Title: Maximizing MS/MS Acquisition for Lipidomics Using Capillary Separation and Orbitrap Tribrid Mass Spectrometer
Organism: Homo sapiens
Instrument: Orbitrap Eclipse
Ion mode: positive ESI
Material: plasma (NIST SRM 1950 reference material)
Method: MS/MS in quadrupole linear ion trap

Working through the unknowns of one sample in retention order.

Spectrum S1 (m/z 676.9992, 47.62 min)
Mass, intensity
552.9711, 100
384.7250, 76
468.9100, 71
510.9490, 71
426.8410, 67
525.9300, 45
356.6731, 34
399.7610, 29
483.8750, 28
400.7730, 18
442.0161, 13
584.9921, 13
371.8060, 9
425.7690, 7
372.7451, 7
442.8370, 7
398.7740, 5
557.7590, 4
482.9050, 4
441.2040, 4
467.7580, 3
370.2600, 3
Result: Reads as inorganic or metal-containing ion.

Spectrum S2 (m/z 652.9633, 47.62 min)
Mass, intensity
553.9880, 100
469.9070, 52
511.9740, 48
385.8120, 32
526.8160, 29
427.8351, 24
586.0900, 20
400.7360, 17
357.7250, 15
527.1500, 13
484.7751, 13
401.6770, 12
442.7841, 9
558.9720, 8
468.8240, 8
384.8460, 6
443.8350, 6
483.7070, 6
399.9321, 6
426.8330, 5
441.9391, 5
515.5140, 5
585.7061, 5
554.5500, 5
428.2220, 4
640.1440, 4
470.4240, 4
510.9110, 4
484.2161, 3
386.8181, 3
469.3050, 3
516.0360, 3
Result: Reads as inorganic or metal-containing ion.

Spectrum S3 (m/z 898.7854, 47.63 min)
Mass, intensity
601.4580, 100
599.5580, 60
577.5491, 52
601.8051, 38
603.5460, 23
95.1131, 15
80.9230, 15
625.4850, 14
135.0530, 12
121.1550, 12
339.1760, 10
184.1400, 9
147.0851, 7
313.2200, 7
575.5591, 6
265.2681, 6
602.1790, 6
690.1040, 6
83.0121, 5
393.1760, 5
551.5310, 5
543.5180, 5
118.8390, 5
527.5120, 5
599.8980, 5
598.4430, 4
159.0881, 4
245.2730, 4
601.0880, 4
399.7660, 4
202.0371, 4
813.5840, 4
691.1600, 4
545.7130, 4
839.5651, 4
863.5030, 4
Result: Tentative composition C57H104NO6+. Some main peaks are unassigned, so the spectrum may be mixed.

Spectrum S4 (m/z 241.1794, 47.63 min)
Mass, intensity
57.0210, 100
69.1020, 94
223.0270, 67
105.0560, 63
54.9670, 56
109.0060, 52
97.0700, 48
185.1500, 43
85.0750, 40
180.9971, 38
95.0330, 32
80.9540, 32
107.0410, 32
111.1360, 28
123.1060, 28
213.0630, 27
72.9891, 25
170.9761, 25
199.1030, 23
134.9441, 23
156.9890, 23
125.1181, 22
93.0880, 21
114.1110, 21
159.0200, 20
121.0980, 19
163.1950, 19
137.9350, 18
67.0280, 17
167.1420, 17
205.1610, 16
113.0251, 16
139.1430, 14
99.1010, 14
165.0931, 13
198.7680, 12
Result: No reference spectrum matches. No confident formula.

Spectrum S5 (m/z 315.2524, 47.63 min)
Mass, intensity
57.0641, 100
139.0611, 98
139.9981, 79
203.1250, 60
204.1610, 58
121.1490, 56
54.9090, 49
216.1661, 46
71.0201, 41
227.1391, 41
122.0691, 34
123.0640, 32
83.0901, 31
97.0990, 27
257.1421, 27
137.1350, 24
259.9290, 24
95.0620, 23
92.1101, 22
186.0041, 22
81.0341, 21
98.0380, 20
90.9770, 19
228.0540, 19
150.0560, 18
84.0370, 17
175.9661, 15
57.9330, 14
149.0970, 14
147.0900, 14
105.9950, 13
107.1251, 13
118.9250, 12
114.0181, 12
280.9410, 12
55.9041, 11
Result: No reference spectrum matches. No confident formula.

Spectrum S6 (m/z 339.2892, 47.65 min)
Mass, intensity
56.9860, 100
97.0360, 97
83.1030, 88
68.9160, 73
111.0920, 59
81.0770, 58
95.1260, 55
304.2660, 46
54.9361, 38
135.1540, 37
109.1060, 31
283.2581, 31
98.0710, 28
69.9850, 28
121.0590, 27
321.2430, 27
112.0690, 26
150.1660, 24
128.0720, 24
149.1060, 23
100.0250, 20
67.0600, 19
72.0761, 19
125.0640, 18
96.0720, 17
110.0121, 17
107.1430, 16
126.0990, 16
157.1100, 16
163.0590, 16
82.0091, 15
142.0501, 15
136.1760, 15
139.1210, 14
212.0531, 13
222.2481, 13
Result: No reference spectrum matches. No confident formula.

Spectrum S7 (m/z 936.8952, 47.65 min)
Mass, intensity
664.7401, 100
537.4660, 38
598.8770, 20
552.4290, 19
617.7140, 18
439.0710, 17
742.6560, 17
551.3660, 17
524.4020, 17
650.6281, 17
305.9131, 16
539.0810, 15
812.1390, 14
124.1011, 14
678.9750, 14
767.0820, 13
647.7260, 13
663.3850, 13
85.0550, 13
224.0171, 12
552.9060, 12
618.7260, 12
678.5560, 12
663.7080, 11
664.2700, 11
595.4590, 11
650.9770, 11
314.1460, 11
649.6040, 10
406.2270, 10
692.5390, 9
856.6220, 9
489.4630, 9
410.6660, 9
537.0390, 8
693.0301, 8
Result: Tentative composition C59H118NO6+. Some main peaks are unassigned, so the spectrum may be mixed.

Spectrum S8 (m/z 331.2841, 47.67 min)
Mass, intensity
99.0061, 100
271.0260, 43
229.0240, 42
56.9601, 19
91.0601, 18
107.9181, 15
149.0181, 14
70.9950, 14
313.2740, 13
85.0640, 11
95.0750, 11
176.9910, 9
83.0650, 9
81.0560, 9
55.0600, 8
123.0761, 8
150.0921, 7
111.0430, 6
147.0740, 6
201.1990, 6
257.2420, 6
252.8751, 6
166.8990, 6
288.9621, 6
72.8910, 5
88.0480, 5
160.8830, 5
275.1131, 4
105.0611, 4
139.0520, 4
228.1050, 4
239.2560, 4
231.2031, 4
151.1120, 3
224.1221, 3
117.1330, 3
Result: Tentative composition C19H39O4+. Some main peaks are unassigned, so the spectrum may be mixed.

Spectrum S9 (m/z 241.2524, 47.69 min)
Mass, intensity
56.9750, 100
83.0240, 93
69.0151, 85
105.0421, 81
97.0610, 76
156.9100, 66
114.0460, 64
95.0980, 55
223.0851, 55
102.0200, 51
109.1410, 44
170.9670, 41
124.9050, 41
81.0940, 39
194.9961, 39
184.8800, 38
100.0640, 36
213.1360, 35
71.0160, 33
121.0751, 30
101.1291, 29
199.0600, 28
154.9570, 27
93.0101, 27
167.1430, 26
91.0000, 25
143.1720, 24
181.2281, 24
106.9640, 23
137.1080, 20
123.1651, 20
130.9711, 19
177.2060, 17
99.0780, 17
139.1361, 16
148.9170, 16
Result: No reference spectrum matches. No confident formula.

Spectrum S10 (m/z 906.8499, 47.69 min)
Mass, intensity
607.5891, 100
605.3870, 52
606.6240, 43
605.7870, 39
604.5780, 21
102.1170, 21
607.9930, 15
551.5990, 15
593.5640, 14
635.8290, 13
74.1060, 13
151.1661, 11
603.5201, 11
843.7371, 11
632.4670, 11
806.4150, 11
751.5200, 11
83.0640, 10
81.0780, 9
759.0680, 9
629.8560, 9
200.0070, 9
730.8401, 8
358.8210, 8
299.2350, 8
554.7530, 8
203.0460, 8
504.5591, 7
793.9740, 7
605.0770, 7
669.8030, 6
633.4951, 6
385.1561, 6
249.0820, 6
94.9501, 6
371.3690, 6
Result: Tentative composition C57H112NO6+.

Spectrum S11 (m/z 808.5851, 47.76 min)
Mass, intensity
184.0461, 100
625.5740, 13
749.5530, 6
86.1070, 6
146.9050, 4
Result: Tentative composition C46H83NO8P+.

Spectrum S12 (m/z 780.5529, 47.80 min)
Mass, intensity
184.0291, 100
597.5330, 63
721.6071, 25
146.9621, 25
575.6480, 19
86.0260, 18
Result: Tentative composition C44H79NO8P+.

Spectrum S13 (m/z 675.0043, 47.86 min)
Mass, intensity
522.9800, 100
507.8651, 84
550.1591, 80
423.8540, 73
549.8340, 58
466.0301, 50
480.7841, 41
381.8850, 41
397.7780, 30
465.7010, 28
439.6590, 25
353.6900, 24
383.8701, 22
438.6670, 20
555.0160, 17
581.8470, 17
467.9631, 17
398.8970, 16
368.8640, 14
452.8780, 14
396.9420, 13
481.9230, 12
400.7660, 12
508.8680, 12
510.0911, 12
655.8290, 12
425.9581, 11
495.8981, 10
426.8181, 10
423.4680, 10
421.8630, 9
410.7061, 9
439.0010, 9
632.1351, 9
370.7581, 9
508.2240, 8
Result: Reads as inorganic or metal-containing ion.

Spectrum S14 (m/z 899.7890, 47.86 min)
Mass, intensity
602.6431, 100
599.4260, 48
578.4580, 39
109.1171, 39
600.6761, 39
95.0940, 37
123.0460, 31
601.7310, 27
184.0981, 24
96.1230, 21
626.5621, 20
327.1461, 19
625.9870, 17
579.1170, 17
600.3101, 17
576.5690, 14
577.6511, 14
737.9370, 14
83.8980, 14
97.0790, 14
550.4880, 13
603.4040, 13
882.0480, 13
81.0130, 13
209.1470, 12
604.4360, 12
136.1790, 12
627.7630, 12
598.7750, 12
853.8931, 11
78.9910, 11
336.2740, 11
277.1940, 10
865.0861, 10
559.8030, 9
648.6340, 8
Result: Composition C57H104NO6+; not identified further. The selected precursor is its M+1 isotope peak.

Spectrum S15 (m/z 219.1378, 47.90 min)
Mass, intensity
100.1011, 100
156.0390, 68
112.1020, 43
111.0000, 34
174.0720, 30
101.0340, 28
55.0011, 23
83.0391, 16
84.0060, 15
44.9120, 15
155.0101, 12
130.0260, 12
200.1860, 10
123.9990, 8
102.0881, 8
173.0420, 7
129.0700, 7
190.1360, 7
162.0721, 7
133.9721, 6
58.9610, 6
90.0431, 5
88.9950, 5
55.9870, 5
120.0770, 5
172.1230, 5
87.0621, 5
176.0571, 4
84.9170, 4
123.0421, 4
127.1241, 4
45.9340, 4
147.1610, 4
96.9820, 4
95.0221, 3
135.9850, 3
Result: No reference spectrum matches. No confident formula.

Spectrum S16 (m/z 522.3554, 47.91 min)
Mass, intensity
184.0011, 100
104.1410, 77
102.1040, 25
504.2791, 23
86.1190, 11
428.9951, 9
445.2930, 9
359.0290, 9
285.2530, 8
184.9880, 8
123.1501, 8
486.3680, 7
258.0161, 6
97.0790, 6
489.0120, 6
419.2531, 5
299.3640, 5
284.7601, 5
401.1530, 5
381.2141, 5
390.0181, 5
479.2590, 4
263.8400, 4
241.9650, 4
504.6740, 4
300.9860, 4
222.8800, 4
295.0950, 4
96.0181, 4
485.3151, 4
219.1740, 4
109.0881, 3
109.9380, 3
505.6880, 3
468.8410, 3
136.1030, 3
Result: Composition C26H53NO7P+; not identified further. This scan alone may not settle the call.
